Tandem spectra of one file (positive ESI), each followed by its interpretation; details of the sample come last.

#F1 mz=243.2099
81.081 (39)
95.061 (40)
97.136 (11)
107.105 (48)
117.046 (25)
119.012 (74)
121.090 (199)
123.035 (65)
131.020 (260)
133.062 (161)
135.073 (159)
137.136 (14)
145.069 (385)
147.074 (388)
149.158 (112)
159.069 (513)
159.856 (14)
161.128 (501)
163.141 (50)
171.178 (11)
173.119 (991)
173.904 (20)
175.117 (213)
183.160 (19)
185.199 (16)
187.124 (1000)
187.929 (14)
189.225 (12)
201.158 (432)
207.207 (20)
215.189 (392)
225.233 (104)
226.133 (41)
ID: Ion formula C18H27+; adduct and structure open. A better scan would help confirm this. Some main peaks are unassigned, so the spectrum may be mixed. It comes off at 1157 s.

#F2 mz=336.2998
95.085 (213) [C7H11+]
97.101 (164) [C7H13+]
107.086 (74) [C8H11+]
109.101 (236) [C8H13+]
111.080 (53) [C7H11O+]
111.117 (75) [C8H15+]
114.092 (92) [C6H12NO+]
119.085 (54) [C9H11+]
121.101 (110) [C9H13+]
123.117 (172) [C9H15+]
128.107 (109) [C7H14NO+]
133.102 (78) [C10H13+]
135.117 (126) [C10H15+]
137.133 (131) [C10H17+]
142.123 (79) [C8H16NO+]
147.117 (74) [C11H15+]
149.132 (91) [C11H17+]
151.149 (72) [C11H19+]
156.138 (89) [C9H18NO+]
161.134 (70) [C12H17+]
163.148 (67) [C12H19+]
165.163 (60)
168.140 (51)
170.154 (63) [C10H20NO+]
175.149 (92) [C13H19+]
189.164 (62) [C14H21+]
198.186 (47) [C12H24NO+]
219.211 (52) [C16H27+]
221.227 (47) [C16H29+]
235.243 (55)
240.233 (90) [C15H30NO+]
254.248 (65) [C16H32NO+]
293.109 (65)
301.289 (617)
318.248 (55)
319.299 (1000) [C20H37N3+•]
ID: Likely formula C20H37N3O ([M+H]+, ion C20H38N3O+). A better scan would help confirm this. (p = 0.75). It comes off at 1158 s.

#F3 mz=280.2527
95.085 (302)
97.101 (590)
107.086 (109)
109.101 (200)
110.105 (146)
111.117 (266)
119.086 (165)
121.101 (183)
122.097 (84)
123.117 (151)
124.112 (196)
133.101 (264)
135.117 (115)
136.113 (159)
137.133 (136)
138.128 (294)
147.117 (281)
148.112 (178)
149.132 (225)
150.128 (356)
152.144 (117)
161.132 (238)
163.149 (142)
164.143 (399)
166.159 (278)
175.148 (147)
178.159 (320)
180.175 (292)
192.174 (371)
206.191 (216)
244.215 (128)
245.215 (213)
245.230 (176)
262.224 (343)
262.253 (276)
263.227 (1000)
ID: Precursor loses NH3 to 263.227. It comes off at 1160 s.

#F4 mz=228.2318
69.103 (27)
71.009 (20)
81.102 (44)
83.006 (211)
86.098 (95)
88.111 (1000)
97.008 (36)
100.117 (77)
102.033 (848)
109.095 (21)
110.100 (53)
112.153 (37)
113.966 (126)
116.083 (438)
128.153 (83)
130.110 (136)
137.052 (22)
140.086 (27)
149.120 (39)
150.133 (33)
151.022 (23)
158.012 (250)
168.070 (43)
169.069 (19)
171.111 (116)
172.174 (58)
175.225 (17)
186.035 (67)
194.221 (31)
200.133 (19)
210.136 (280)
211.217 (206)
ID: Ion formula probably C14H30NO+. It comes off at 1164 s.

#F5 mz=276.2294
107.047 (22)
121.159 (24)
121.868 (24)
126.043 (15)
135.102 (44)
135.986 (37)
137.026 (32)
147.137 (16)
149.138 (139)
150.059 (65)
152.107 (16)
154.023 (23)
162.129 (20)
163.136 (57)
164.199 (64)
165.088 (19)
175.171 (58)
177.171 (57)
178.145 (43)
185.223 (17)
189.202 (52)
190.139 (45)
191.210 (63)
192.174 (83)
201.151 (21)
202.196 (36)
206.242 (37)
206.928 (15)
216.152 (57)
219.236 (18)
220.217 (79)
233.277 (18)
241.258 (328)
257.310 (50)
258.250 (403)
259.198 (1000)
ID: Ion formula C16H31NNaO+; adduct and structure open. Another ion of the same compound would help confirm this. Some main peaks are unassigned, so the spectrum may be mixed. It comes off at 1165 s.

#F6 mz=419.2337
123.080 (22)
128.953 (16)
140.107 (10)
157.134 (15)
251.047 (352) [C12H12O4P+]
307.110 (1000) [C16H20O4P+]
363.172 (853) [C20H28O4P+]
387.259 (11)
ID: [M+H]+ of C24H35O4P; a weak lead is CC(C)(C)c1ccc(OP(=O)(O)Oc2ccccc2C(C)(C)C)c(C(C)(C)C)c1 or something close to it. (p = 0.50). It comes off at 1165 s.
Structure candidates for C24H35O4P [M+H]+, most likely first: CC(C)(C)c1ccc(OP(=O)(O)Oc2ccccc2C(C)(C)C)c(C(C)(C)C)c1 (0.13); CC(C)(C)c1ccc(OP(=O)(O)Oc2ccc(C(C)(C)C)cc2C(C)(C)C)cc1 (in silico) (0.05); not listed (0.82)

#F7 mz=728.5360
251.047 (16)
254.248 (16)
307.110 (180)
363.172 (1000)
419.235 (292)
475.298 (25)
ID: Candidate ion formulas, none certain: C44H75NO5P+ (score 0.30, explains 100%). It comes off at 1170 s.

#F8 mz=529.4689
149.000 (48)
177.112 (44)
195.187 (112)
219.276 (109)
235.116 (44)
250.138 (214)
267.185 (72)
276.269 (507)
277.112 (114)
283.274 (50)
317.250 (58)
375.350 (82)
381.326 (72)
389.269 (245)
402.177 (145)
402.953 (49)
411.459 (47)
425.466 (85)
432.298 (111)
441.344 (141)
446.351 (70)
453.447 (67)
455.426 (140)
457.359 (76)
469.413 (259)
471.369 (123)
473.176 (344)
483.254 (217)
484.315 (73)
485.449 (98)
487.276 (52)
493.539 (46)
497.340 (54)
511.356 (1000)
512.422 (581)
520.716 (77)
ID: Ion formula probably C32H62N2NaO2+. Another ion of the same compound would help confirm this. Some main peaks are unassigned, so the spectrum may be mixed. It comes off at 1171 s.

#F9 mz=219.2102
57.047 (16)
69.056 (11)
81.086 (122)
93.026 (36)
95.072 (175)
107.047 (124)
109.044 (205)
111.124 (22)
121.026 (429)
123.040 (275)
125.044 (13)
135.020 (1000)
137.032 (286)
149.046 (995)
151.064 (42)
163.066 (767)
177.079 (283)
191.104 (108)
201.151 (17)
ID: Ion formula C16H27+; adduct and structure open. A better scan would help confirm this. Some main peaks are unassigned, so the spectrum may be mixed. It comes off at 1172 s.

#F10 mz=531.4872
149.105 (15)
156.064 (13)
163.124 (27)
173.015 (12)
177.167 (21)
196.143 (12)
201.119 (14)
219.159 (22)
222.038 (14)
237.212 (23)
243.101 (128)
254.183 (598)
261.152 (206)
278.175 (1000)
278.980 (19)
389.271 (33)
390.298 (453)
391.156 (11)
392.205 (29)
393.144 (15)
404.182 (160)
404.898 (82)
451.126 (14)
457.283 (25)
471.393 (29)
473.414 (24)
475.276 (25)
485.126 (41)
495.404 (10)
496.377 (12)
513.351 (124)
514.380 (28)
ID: Ion formula probably C34H63N2O2+. A better scan would help confirm this. Some main peaks are unassigned, so the spectrum may be mixed. It comes off at 1173 s.

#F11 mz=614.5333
140.071 (42)
363.327 (27)
389.344 (14)
460.492 (132)
475.482 (304)
501.700 (121)
502.496 (1000) [C34H64NO+]
503.466 (13)
542.578 (25)
597.506 (18)
599.587 (28)
ID: Ion formula probably C36H72NO6+. A better scan would help confirm this. (p = 0.70). It comes off at 1174 s.

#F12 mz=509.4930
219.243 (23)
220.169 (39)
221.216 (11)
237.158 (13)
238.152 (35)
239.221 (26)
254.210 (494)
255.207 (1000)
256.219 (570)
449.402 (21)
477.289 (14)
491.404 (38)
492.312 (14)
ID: Ion formula probably C32H63N2O2+. What was isolated is the M+2 isotope of that ion. (p = 0.57). It comes off at 1175 s.

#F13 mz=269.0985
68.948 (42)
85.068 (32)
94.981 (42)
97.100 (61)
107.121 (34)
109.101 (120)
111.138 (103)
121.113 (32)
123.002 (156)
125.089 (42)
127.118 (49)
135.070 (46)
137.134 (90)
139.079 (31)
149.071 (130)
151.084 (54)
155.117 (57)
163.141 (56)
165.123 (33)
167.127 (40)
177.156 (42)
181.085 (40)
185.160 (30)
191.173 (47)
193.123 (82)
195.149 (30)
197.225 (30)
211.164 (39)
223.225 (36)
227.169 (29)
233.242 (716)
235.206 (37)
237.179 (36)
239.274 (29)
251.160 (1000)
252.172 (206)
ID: Ion formula probably C17H17OS+. A better scan would help confirm this. Some main peaks are unassigned, so the spectrum may be mixed. It comes off at 1177 s.

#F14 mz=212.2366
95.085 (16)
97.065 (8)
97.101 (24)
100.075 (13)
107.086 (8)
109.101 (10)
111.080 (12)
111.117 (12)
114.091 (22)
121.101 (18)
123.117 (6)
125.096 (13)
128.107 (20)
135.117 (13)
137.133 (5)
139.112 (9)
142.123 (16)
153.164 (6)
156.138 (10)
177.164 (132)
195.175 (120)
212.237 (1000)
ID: Fragments with one fitting formula: 111.117 C8H15+, 97.101 C7H13+. It comes off at 1179 s.

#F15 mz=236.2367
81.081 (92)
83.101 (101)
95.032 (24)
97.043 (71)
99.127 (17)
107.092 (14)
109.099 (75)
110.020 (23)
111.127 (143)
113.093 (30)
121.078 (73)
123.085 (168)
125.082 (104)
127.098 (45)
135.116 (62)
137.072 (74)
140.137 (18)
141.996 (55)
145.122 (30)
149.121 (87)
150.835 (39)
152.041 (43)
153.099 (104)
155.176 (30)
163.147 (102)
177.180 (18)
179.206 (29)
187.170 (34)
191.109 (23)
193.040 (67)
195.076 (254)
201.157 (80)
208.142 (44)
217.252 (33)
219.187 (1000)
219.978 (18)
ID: Ion formula probably C16H30N+. A better scan would help confirm this. Some main peaks are unassigned, so the spectrum may be mixed. It comes off at 1182 s.

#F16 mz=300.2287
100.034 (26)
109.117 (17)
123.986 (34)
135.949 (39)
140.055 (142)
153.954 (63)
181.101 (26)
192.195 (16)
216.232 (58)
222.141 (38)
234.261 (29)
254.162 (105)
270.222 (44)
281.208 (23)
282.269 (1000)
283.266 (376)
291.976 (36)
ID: Ion formula C18H31NNaO+; adduct and structure open. Another ion of the same compound would help confirm this. Some main peaks are unassigned, so the spectrum may be mixed. It comes off at 1187 s.

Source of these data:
Organism: Homo sapiens
Acquired on: LTQ Orbitrap Velos
Run details: method: lipidomics, positive mode; time: 18 hours; treatment: MERS-CoV delta4b mutant infection; material: Calu-3 2B4 cells
Dataset: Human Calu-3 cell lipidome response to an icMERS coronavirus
